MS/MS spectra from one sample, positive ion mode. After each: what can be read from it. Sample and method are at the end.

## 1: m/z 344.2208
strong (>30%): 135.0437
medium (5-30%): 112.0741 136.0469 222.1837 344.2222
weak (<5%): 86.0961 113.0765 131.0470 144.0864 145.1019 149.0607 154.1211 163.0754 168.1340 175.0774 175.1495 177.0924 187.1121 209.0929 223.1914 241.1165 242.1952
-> No confident formula. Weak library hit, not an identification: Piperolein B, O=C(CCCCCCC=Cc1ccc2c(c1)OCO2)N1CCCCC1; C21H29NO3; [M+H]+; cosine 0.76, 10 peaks. RT 415 s.

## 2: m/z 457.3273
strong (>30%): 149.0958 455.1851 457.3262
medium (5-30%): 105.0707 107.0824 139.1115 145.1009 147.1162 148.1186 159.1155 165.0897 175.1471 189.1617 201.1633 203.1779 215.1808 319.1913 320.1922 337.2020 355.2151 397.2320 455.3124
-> Fragments with one fitting formula: 159.1155 C12H15+, 149.0958 C10H13O+, 147.1162 C11H15+, 145.1009 C11H13+, 139.1115 C9H15O+. No confident formula. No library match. RT 415 s.

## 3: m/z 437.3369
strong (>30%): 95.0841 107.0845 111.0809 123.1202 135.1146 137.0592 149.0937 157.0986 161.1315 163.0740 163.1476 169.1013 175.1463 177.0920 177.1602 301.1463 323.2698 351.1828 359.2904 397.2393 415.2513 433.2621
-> Losses from the precursor: C6H6 to 359.2904. Fragments with one fitting formula: 169.1013 C13H13+, 163.1476 C12H19+, 161.1315 C12H17+, 111.0809 C7H11O+, 107.0845 C8H11+. No confident formula. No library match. RT 422 s.

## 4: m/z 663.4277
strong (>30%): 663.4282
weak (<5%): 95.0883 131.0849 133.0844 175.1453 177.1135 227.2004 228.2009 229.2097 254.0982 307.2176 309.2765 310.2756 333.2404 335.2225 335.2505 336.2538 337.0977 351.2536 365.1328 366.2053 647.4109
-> Fragments with one fitting formula: 131.0849 C10H11+. No confident formula. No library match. RT 424 s.

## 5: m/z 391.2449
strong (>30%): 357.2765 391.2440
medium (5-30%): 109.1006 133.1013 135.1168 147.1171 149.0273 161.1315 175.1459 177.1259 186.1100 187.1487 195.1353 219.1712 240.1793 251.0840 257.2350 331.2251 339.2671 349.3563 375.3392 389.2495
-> Best ion formula, uncertain: C21H36NaO5+. RT 428 s.

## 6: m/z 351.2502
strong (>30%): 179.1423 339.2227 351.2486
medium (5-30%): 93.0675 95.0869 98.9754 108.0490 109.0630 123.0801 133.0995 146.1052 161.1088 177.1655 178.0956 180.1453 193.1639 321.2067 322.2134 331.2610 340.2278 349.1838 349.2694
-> Best ion formula, uncertain: C19H36NaO4+. This ion alone may not settle the call. RT 435 s.

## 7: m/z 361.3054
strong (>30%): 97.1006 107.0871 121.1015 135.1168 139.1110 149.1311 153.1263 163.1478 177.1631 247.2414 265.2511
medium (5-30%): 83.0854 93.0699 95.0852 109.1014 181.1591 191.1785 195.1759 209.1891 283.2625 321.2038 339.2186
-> Fragments with one fitting formula: 149.1311 C11H17+, 135.1168 C10H15+, 121.1015 C9H13+, 109.1014 C8H13+, 97.1006 C7H13+, 95.0852 C7H11+, 93.0699 C7H9+, 83.0854 C6H11+. Ranked ion formulas (unconfirmed): C19H41N2O4+ (79% of fragment height). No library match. RT 437 s.

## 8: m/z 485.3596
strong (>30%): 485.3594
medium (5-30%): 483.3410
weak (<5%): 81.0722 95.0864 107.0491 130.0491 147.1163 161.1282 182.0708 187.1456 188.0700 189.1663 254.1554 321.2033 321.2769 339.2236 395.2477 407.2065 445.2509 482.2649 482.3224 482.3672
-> Fragments with one fitting formula: 147.1163 C11H15+, 130.0491 C5H8NO3+, 107.0491 C7H7O+. No confident formula. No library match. RT 440 s.

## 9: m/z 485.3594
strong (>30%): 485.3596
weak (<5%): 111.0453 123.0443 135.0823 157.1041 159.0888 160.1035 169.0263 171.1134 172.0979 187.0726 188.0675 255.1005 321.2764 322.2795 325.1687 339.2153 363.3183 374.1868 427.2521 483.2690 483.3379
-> Fragments with one fitting formula: 123.0443 C7H7O2+. No confident formula. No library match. RT 442 s.

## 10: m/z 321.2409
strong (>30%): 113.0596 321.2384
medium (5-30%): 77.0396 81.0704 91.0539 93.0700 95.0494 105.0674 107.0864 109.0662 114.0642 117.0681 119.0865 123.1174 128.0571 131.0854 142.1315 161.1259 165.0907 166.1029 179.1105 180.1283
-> Ranked ion formulas (unconfirmed): C20H33O3+ (42% of fragment height). Under C20H33O3+: fragment formulas: 165.0907 C10H13O2+, 131.0854 C10H11+, 113.0596 C6H9O2+, 95.0494 C6H7O+, 93.0700 C7H9+, 91.0539 C7H7+, 81.0704 C6H9+. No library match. RT 445 s.

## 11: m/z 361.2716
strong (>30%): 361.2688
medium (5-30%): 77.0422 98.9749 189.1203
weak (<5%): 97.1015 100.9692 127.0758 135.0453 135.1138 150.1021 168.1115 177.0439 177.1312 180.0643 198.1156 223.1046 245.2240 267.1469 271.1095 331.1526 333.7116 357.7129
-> Fragments with one fitting formula: 97.1015 C7H13+. No confident formula. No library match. RT 456 s.

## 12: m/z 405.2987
strong (>30%): 151.0746 [C9H11O2+]
medium (5-30%): 152.0788 177.0919 191.1050 [C12H15O2+] 387.2847
weak (<5%): 95.0836 108.0573 123.0811 137.0581 139.1444 160.0942 161.0962 174.0621 178.1001 199.1272 205.1207 [C13H17O2+] 316.1251 317.1771 320.1604 345.1610 347.1769 403.2889
-> Tentatively 11'-Carboxy-gamma-chromanol, Cc1c(O)cc2c(c1C)OC(C)(CCCC(C)CCCC(C)CCC(=O)O)CC2 or a related isomer (C25H40O4, [M+H]+). A better scan would help confirm this. Estimated probability 0.62. RT 463 s.
Structure candidates for C25H40O4 [M+H]+, most likely first: 0.62 11'-Carboxy-gamma-chromanol, Cc1c(O)cc2c(c1C)OC(C)(CCCC(C)CCCC(C)CCC(=O)O)CC2; 0.38 none of these

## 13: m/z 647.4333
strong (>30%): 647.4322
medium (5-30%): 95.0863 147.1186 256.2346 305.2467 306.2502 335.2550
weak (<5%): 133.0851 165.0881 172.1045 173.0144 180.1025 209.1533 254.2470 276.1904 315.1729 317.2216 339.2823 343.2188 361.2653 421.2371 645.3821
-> No confident formula. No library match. RT 464 s.

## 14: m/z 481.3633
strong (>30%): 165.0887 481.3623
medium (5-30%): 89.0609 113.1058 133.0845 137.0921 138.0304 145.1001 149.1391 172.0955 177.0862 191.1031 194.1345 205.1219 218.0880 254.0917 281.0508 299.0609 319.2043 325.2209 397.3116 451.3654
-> Fragments with one fitting formula: 149.1391 C5H17N4O+, 145.1001 C11H13+. No confident formula. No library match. RT 471 s.

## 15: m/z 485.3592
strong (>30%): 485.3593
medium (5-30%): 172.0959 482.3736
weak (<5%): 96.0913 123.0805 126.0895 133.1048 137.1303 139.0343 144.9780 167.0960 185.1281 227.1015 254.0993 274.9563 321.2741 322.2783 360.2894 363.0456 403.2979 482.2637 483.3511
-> Fragments with one fitting formula: 123.0805 C8H11O+. No confident formula. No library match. RT 472 s.

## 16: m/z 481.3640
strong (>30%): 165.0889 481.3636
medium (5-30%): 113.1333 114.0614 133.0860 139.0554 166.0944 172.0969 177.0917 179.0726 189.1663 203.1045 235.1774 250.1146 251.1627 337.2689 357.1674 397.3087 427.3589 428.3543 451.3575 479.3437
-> Fragments with one fitting formula: 172.0969 C8H14NO3+, 133.0860 C6H13O3+. Possible markers: 133.0860 (polyethylene glycol unit). No confident formula. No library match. RT 472 s.

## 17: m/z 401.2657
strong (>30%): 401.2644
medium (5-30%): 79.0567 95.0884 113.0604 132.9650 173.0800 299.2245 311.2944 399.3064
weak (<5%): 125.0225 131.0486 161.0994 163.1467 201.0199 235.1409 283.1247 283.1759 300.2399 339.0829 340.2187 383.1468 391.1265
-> Best ion formula, uncertain: C23H38NaO4+. This ion alone may not settle the call. RT 476 s.

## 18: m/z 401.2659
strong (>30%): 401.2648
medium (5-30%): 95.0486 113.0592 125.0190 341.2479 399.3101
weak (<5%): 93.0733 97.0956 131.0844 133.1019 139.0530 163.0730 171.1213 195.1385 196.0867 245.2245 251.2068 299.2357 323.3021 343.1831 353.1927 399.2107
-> Best ion formula, uncertain: C23H38NaO4+. This ion alone may not settle the call. RT 480 s.

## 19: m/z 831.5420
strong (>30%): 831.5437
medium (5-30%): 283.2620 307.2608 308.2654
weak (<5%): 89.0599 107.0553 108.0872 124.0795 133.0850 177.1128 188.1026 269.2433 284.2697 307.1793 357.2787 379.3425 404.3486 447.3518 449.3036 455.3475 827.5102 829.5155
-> Fragments with one fitting formula: 89.0599 C4H9O2+. Possible markers: 89.0599 (polyethylene glycol unit). No confident formula. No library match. RT 480 s.

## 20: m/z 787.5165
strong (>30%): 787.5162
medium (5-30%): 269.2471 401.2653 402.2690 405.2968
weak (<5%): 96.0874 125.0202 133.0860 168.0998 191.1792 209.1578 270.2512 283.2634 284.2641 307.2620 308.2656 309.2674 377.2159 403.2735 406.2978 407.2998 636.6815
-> Fragments with one fitting formula: 133.0860 C6H13O3+. Possible markers: 133.0860 (polyethylene glycol unit). No confident formula. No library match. RT 481 s.

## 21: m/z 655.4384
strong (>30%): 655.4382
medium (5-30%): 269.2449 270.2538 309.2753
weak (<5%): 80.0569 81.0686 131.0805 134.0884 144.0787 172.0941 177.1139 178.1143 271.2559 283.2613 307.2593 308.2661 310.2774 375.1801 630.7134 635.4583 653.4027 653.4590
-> Fragments with one fitting formula: 131.0805 C5H11N2O2+, 81.0686 C6H9+. No confident formula. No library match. RT 487 s.

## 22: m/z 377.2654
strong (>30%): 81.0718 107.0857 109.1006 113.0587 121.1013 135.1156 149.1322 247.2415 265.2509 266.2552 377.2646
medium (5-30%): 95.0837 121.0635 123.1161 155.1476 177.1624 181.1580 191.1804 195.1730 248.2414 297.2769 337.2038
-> Fragments with one fitting formula: 149.1322 C11H17+, 135.1156 C10H15+, 123.1161 C9H15+, 121.1013 C9H13+, 109.1006 C8H13+, 107.0857 C8H11+. Ranked ion formulas (unconfirmed): C23H37O4+ (73% of fragment height). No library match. RT 496 s.

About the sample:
Source: Homo sapiens
Instrument: maXis (Bruker Daltonics maXis series)
Study design: Human stool samples were profiled to compare high and low biomass swab and extraction approaches by LC-MS/MS. Runs include a dilution series of a stool sample and plate-based swab extractions.
Preparation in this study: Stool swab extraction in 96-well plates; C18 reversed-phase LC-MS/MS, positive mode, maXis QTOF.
Sample metadata: dose: dilution factor 10; material: human stool
Data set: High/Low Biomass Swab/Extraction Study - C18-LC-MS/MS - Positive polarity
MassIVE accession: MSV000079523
